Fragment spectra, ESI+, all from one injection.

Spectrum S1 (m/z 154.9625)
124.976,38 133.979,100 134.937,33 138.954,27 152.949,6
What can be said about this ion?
Likely inorganic or metal-containing ion. It comes off at 1.4 min.

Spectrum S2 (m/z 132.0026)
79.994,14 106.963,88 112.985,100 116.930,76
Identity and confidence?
Likely inorganic or metal-containing ion. It comes off at 1.6 min.

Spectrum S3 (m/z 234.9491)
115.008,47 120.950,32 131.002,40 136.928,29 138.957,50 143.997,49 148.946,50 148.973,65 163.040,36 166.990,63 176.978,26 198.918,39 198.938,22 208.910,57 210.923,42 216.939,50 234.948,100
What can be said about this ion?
Likely inorganic or metal-containing ion. It comes off at 1.7 min.

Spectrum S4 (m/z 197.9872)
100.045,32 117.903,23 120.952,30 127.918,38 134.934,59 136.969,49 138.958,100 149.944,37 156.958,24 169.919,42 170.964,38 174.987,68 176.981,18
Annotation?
Likely inorganic or metal-containing ion. It comes off at 2.1 min.

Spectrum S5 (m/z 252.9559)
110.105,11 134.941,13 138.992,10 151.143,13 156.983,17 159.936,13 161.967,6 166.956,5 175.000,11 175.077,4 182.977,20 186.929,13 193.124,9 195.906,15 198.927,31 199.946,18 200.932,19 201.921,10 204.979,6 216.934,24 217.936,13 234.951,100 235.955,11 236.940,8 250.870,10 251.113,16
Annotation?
Likely inorganic or metal-containing ion. It comes off at 2.4 min.

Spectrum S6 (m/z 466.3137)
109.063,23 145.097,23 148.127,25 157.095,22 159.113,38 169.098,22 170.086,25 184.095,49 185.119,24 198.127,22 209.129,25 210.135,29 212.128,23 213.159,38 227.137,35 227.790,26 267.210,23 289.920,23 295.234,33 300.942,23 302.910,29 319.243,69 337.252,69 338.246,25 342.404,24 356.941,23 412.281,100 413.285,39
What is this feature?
[M+H]+ of C26H43NO6; a weak lead is glycocholic acid, CC(CCC(=O)NCC(=O)O)C1CCC2C3C(O)CC4CC(O)CCC4(C)C3CC(O)C12C or something close to it. Some main peaks are unassigned, so the spectrum may be mixed. It comes off at 4.5 min.

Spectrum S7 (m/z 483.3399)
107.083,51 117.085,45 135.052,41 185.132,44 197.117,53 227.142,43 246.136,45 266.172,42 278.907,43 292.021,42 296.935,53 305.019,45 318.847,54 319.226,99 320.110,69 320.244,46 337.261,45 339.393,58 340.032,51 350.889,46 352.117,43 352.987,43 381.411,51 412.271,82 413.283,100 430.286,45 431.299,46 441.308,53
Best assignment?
Best ion formula, uncertain: C26H47N2O6+. This scan alone may not settle the call. It comes off at 5.0 min.

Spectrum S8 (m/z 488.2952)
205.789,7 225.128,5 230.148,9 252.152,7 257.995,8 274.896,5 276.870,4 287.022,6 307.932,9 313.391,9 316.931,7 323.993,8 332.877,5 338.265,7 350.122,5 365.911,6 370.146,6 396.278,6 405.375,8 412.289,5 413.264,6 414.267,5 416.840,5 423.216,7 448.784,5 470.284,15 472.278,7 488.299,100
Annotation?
Best ion formula, uncertain: C26H43NNaO6+. This ion alone may not settle the call. It comes off at 5.1 min.

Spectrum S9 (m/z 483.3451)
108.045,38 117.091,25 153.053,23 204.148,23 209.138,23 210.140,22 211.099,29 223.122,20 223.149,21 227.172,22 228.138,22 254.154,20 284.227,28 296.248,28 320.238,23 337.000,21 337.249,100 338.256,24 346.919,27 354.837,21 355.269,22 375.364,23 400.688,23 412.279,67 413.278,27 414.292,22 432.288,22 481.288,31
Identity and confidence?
[M+NH4]+ of C26H43NO6; a weak lead is glycocholic acid, CC(CCC(=O)NCC(=O)O)C1CCC2C3C(O)CC4CC(O)CCC4(C)C3CC(O)C12C or something close to it. It comes off at 5.1 min.
Chance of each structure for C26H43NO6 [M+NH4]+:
glycocholic acid, CC(CCC(=O)NCC(=O)O)C1CCC2C3C(O)CC4CC(O)CCC4(C)C3CC(O)C12C: 26%
CC(CCC(=O)NCC(=O)O)C1CCC2C3CC(O)C4CC(O)CCC4(C)C3CC(O)C12C: 4%
glycohyocholic acid, CC(CCC(=O)NCC(=O)O)C1CCC2C3C(O)C(O)C4CC(O)CCC4(C)C3CCC12C: 3%
not listed: 67%
Peak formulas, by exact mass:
108.045 C6H6NO+
117.091 C6H13O2+
209.138 C9H21O5+
223.122 C15H15N2+
223.149 C17H19+
228.138 C15H18NO+
254.154 C17H20NO+
320.238 C23H30N+ (C3H17NO6 lost)
413.278 C25H37N2O3+ (CH10O3 lost)

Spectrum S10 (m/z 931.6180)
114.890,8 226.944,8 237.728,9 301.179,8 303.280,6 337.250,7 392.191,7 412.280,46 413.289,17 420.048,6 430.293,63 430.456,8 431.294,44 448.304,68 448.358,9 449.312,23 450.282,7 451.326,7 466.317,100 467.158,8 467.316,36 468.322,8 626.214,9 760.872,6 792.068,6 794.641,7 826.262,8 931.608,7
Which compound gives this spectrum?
Best ion formula, uncertain: C52H87N2O12+. It comes off at 5.1 min.
Peak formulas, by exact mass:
301.179 C19H25O3+
303.280 C20H35N2+
392.191 C17H30NO9+
430.293 C26H40NO4+
448.358 C31H46NO+
451.326 C23H47O8+
466.317 C26H44NO6+

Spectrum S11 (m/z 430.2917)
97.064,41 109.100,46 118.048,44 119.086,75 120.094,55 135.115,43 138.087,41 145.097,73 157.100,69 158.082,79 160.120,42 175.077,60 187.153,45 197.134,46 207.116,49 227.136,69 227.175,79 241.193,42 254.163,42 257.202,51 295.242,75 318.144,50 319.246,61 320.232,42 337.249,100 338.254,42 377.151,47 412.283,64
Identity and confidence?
Best ion formula, uncertain: C26H40NO4+. This scan alone may not settle the call. Some main peaks are unassigned, so the spectrum may be mixed. It comes off at 5.2 min.

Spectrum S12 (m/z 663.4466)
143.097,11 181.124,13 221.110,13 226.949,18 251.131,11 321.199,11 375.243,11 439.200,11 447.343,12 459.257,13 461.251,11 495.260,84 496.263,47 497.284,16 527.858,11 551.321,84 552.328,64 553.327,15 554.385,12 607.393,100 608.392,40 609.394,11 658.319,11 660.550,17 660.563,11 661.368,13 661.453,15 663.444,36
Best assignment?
Best ion formula, uncertain: C42H64O4P+. This spectrum alone may not be enough to confirm it. Some main peaks are unassigned, so the spectrum may be mixed. It comes off at 11.4 min.

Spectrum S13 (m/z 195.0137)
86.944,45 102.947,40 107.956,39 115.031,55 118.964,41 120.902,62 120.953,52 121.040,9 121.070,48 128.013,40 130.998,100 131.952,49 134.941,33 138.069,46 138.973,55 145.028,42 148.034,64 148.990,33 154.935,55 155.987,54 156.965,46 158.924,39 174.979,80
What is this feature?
Likely inorganic or metal-containing ion. It comes off at 13.6 min.

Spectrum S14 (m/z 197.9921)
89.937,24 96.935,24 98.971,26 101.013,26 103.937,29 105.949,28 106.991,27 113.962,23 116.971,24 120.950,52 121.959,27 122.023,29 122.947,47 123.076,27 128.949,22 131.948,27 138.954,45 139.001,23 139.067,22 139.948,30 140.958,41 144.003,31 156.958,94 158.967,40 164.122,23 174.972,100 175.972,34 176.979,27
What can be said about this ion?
Likely inorganic or metal-containing ion. It comes off at 13.8 min.

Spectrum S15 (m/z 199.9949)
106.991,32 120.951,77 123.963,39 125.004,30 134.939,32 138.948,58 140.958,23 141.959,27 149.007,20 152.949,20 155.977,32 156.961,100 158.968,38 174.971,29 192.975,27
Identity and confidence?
Likely inorganic or metal-containing ion. It comes off at 14.0 min.

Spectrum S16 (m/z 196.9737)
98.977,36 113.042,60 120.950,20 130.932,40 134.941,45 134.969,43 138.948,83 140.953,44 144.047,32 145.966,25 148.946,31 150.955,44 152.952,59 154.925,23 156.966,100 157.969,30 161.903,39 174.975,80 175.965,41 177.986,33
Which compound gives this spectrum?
Likely inorganic or metal-containing ion. It comes off at 14.0 min.

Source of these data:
Instrument: maXis
Setting: coral reef ARMS plate
Dataset: Indonesian Coral Reef ARMS
Keywords: SILAC, Yeast
